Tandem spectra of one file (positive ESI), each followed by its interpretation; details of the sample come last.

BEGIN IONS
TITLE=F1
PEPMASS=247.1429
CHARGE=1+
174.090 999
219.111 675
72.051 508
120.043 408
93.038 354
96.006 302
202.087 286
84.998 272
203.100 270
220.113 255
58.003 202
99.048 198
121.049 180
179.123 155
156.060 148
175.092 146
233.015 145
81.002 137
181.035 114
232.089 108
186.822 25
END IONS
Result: Tentative composition C14H19N2O2+. This scan alone may not settle the call. It comes off at 83 s.

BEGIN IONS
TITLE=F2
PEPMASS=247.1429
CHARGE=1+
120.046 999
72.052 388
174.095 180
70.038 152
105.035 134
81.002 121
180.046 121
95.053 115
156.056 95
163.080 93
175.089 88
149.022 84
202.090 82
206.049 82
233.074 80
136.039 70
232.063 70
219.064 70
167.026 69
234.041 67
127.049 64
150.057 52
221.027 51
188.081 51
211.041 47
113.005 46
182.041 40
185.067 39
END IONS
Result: Tentative composition C14H19N2O2+. This scan alone may not settle the call. Some main peaks are unassigned, so the spectrum may be mixed. It comes off at 83 s.

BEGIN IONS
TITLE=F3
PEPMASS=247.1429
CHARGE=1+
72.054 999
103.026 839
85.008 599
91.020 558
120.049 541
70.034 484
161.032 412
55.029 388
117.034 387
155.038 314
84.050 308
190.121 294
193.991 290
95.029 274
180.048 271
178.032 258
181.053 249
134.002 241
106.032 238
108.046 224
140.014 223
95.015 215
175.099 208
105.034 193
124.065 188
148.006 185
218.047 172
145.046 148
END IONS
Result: Tentative composition C14H19N2O2+. This scan alone may not settle the call. Some main peaks are unassigned, so the spectrum may be mixed. It comes off at 83 s.

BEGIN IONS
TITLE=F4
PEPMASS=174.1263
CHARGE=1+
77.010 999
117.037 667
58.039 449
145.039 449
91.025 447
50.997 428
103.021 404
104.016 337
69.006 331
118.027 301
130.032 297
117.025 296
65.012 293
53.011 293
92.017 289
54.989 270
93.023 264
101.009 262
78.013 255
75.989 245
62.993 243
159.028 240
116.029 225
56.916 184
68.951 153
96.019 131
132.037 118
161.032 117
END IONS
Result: Tentative composition C12H16N+. This scan alone may not settle the call. Some main peaks are unassigned, so the spectrum may be mixed. It comes off at 83 s.

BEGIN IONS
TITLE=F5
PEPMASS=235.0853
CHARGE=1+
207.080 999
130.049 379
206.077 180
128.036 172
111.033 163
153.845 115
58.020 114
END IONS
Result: The ion is C15H11N2O+. This scan alone may not settle the call. It comes off at 85 s.

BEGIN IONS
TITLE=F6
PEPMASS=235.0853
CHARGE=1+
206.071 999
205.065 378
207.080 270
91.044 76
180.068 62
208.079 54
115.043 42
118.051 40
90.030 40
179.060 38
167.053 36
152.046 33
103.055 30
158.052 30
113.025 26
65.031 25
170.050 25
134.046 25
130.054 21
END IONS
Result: The ion is C15H11N2O+. This scan alone may not settle the call. It comes off at 85 s.

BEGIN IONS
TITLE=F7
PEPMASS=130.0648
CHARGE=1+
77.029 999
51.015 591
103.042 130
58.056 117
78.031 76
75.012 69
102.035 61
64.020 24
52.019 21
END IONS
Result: The ion is C9H8N+. This scan alone may not settle the call. Some main peaks are unassigned, so the spectrum may be mixed. It comes off at 85 s.

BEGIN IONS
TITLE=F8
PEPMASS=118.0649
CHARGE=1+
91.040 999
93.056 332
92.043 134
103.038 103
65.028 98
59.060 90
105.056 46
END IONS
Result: Tentative composition C8H8N+. (p = 0.71). It comes off at 86 s.

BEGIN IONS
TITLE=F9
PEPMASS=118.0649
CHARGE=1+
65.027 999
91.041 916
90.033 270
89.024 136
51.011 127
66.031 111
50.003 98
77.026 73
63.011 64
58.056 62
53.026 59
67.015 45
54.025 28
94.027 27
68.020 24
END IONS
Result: The ion is C8H8N+. This scan alone may not settle the call. (p = 0.90). It comes off at 86 s.
Annotated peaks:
- 50.003 = C3N+ loss of C5H8
- 90.033 = C6H4N+ loss of C2H4

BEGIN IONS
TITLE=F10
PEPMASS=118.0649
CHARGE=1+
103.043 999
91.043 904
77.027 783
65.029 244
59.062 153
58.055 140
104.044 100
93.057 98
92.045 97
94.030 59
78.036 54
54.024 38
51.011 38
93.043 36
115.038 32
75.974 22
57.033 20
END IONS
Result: The ion is C8H8N+. This scan alone may not settle the call. (p = 0.91). It comes off at 88 s.

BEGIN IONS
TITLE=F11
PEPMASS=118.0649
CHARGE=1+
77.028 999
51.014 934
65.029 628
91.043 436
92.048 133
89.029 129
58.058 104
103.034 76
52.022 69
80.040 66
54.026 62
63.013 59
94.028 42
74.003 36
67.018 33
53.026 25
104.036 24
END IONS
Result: Tentative composition C8H8N+. Some main peaks are unassigned, so the spectrum may be mixed. It comes off at 88 s.

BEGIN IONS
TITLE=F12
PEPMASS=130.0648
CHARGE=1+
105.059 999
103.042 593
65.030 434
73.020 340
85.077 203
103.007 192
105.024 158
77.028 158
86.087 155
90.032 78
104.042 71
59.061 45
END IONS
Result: The ion is C9H8N+. This scan alone may not settle the call. It comes off at 88 s.

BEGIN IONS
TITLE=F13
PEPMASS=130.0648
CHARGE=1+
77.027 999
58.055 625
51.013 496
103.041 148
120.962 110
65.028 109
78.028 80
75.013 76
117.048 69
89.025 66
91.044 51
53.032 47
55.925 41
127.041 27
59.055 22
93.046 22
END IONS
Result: Tentative composition C9H8N+. Some main peaks are unassigned, so the spectrum may be mixed. It comes off at 88 s.

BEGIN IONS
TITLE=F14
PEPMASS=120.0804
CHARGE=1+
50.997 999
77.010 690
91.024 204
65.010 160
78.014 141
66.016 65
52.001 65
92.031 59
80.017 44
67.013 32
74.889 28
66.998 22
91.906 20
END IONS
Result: Tentative composition C8H10N+. This scan alone may not settle the call. Some main peaks are unassigned, so the spectrum may be mixed. It comes off at 89 s.

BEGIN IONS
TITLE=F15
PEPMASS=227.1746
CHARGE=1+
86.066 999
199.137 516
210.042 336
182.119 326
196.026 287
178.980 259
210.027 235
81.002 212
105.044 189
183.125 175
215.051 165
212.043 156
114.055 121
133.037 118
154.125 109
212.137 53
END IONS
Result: Tentative composition C12H23N2O2+. This scan alone may not settle the call. It comes off at 90 s.

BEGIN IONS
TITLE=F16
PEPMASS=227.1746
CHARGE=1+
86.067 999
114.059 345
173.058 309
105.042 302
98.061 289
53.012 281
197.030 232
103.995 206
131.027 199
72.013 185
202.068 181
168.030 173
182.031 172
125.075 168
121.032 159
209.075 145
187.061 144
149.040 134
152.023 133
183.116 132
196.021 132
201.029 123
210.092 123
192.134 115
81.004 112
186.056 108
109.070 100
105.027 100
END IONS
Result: Tentative composition C12H23N2O2+. This scan alone may not settle the call. Some main peaks are unassigned, so the spectrum may be mixed. It comes off at 90 s.

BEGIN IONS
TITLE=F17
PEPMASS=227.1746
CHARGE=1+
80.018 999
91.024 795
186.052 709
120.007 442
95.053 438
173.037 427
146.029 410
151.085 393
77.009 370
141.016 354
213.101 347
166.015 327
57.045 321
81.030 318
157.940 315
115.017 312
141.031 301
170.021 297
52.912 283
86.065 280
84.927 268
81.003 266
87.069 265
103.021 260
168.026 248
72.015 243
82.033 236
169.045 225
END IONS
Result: Tentative composition C12H23N2O2+. This scan alone may not settle the call. Some main peaks are unassigned, so the spectrum may be mixed. It comes off at 90 s.

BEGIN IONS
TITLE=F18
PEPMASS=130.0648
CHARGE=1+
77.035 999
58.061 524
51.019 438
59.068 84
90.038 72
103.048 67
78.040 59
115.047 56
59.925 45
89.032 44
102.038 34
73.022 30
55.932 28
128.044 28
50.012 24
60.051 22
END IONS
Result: The ion is C9H8N+. This scan alone may not settle the call. Some main peaks are unassigned, so the spectrum may be mixed. It comes off at 91 s.

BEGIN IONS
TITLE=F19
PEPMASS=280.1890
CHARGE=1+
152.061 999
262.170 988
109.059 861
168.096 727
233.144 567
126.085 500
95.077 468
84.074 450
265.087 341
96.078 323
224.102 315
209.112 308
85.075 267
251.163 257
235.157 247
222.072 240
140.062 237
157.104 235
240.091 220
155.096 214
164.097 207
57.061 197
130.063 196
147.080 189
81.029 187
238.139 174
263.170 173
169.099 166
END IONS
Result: The ion is C16H26NO3+. This scan alone may not settle the call. Some main peaks are unassigned, so the spectrum may be mixed. It comes off at 93 s.

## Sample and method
Source: Antarctic bacteria
Acquired on: Agilent QTOF
Project: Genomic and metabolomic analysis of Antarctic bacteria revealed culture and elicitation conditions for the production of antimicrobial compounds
Keywords: Metabolome, Antarctic, Bacteria
